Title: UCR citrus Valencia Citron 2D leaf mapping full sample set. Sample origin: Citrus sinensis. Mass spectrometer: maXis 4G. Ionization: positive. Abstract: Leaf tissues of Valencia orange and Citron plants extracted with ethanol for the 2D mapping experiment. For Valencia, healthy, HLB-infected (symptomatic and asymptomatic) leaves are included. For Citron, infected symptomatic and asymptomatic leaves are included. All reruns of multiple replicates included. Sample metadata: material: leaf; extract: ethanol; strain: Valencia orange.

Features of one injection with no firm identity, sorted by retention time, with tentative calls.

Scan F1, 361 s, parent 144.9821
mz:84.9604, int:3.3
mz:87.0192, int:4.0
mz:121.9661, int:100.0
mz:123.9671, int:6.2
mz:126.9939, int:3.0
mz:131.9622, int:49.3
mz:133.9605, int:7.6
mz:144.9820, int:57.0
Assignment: Reads as inorganic or metal-containing ion. Confidence 0.80.

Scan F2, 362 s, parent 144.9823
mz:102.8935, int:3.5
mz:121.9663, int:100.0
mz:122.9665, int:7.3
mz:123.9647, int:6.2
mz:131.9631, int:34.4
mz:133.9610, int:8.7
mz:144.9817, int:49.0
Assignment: Reads as inorganic or metal-containing ion. Confidence 0.80.

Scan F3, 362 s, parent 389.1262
mz:163.0757, int:3.2, annotation:C10H11O2+
mz:169.0156, int:4.0
mz:178.0785, int:2.4
mz:182.9924, int:2.9
mz:197.0092, int:5.2, annotation:C8H5O6+ loss of C12H16O2
mz:210.9964, int:2.4
mz:290.9243, int:2.1
mz:327.0562, int:2.8
mz:328.1000, int:3.1
mz:341.0671, int:10.3, annotation:C18H13O7+ loss of C2H8O
mz:342.0729, int:2.4
mz:343.0491, int:2.6
mz:356.0910, int:7.7
mz:359.0771, int:26.0, annotation:C18H15O8+ loss of C2H6
mz:360.0816, int:7.1
mz:374.0979, int:3.0
mz:387.1986, int:3.1
mz:389.1252, int:100.0, annotation:C20H21O8+ (precursor)
Assignment: Ion C20H21O8+, likely [M+H]+ of C20H20O8; structure open. Likely class: Flavonoids. A better scan would help confirm this. Confidence 0.85.
Ranked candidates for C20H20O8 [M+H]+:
  0.09 5-Demethylnobiletin, COc1ccc(-c2cc(=O)c3c(O)c(OC)c(OC)c(OC)c3o2)cc1OC
  0.05 4'-hydroxy-3',5,6,7,8-pentamethoxyflavone, COc1cc(-c2cc(=O)c3c(OC)c(OC)c(OC)c(OC)c3o2)ccc1O
  0.04 UNII-8YB4C23QVN, COc1ccc(-c2cc(=O)c3c(OC)c(OC)c(O)c(OC)c3o2)cc1OC
  0.03 3'-Demethylnobiletin, COc1ccc(-c2cc(=O)c3c(OC)c(OC)c(OC)c(OC)c3o2)cc1O
  0.79 other

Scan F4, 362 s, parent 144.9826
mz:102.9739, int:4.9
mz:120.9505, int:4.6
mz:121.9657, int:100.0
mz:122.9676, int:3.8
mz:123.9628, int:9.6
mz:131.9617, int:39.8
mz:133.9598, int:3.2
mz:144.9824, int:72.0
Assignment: Reads as inorganic or metal-containing ion. Confidence 0.80.

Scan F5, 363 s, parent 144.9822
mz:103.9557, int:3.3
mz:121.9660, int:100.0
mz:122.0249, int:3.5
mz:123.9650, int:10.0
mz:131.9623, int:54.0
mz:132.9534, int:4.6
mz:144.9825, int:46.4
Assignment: Reads as inorganic or metal-containing ion. Confidence 0.80.

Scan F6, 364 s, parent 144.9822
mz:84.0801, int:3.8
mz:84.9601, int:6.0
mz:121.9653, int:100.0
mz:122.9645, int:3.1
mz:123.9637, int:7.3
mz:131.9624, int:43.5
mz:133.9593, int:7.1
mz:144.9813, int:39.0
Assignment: Reads as inorganic or metal-containing ion. Confidence 0.80.

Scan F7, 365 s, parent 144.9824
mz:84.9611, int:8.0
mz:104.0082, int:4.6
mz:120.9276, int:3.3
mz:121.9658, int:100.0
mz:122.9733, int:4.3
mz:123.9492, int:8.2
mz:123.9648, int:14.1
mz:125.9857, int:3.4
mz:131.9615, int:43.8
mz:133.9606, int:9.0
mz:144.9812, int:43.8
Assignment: Reads as inorganic or metal-containing ion. Confidence 0.80.

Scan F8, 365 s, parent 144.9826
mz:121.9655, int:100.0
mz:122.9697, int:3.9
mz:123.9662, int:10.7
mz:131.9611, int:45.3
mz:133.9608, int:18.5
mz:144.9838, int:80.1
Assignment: Best ion formula, uncertain: C5H2N2NaS+. A better scan would help confirm this. Much of the strong signal is not assigned to this ion.

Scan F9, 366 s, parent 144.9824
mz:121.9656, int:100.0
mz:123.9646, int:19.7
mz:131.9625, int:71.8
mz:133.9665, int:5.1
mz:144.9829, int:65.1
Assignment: Reads as inorganic or metal-containing ion. Confidence 0.80.

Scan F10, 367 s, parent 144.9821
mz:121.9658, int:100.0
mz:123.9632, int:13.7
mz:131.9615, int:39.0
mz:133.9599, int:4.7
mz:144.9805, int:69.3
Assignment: Reads as inorganic or metal-containing ion. Confidence 0.80.

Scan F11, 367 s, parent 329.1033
mz:136.0179, int:8.6
mz:169.0653, int:6.5, annotation:C12H9O+ loss of C6H8O5
mz:182.0608, int:6.2
mz:201.9202, int:9.4
mz:226.9924, int:5.0
mz:268.0781, int:19.2
mz:269.0804, int:24.8, annotation:C16H13O4+ loss of C2H4O2
mz:296.0665, int:25.4
mz:296.1007, int:7.1
mz:329.1039, int:100.0, annotation:C18H17O6+ (precursor)
Assignment: Best ion formula, uncertain: C18H17O6+. Confidence 0.65.
Ranked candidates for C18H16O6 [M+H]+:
  0.16 COc1cc2c(c(O)c1C)C(=O)c1c(cc(OC)c(C)c1O)C2=O
  0.03 2-hydroxy-3,5,6-trimethoxyphenanthrene-9-carboxylic acid, COc1cc2c(cc1O)cc(C(=O)O)c1ccc(OC)c(OC)c12
  0.81 other

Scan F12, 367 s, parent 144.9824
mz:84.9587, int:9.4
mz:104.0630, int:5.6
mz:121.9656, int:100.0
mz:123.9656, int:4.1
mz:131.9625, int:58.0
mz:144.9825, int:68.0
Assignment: Reads as inorganic or metal-containing ion. Confidence 0.80.

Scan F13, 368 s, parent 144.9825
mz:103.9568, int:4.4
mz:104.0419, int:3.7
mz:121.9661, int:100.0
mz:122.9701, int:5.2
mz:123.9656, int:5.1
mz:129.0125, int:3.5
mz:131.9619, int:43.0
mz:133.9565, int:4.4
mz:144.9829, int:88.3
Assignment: Best ion formula, uncertain: C5H2N2NaS+. A better scan would help confirm this. Much of the strong signal is not assigned to this ion.

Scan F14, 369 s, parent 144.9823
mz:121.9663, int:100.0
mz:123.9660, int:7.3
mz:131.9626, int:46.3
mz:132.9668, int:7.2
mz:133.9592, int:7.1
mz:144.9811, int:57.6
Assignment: Reads as inorganic or metal-containing ion. Confidence 0.80.

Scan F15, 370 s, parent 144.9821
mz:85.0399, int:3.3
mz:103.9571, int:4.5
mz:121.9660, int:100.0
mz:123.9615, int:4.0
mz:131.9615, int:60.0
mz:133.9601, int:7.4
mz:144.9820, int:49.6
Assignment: Reads as inorganic or metal-containing ion. Confidence 0.80.

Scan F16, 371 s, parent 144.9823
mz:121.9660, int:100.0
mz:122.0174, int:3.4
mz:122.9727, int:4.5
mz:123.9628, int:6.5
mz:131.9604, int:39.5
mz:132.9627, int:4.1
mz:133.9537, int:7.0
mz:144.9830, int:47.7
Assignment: Reads as inorganic or metal-containing ion. Confidence 0.80.

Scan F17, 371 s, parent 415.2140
mz:91.0403, int:7.3
mz:92.0567, int:9.7
mz:105.0648, int:7.0
mz:108.0863, int:6.0
mz:119.0852, int:100.0, annotation:C9H11+
mz:120.0882, int:15.9
mz:135.0793, int:21.4, annotation:C9H11O+
mz:176.9053, int:5.5
mz:181.9968, int:5.5
mz:276.9623, int:5.7
mz:281.1401, int:9.1
mz:305.9910, int:11.0
mz:306.9428, int:5.7
mz:353.2188, int:7.6
mz:368.0371, int:5.5
mz:391.8926, int:6.8
mz:411.8675, int:6.0
mz:415.2129, int:44.7, annotation:C24H31O6+ (precursor)
Assignment: Ion C24H31O6+, likely [M+H]+ of C24H30O6; structure open. A better scan would help confirm this. Confidence 0.73.

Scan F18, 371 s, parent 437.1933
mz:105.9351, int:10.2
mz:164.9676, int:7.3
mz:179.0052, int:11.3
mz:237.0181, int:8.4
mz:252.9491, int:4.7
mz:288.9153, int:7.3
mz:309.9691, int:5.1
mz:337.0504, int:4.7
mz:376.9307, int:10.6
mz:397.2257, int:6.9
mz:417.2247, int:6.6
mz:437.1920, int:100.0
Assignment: Best ion formula, uncertain: C24H30NaO6+. This ion alone may not settle the call.

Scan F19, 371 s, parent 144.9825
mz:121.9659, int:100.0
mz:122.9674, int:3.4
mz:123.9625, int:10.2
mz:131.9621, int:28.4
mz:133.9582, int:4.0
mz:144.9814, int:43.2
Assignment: Reads as inorganic or metal-containing ion. Confidence 0.80.

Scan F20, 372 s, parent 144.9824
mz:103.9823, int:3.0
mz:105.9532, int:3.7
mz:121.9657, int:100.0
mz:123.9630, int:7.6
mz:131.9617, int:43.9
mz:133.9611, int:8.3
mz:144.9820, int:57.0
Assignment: Reads as inorganic or metal-containing ion. Confidence 0.80.

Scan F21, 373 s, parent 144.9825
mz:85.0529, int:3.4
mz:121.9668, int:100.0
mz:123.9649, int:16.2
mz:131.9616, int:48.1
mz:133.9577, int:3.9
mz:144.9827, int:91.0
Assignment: Reads as inorganic or metal-containing ion. Confidence 0.80.

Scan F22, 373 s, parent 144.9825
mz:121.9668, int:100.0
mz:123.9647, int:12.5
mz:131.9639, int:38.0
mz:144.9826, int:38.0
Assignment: Reads as inorganic or metal-containing ion. Confidence 0.80.

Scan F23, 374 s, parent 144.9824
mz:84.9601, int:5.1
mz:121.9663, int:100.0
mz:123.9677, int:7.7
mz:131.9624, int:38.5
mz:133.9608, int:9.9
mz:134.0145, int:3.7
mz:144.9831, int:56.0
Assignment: Reads as inorganic or metal-containing ion. Confidence 0.80.

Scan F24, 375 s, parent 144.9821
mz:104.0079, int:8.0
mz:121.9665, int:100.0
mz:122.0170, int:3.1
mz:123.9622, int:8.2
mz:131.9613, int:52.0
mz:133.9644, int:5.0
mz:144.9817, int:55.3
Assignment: Reads as inorganic or metal-containing ion. Confidence 0.80.

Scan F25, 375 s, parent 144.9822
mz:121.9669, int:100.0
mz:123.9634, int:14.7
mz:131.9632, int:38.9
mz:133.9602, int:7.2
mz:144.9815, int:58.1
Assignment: Reads as inorganic or metal-containing ion. Confidence 0.80.
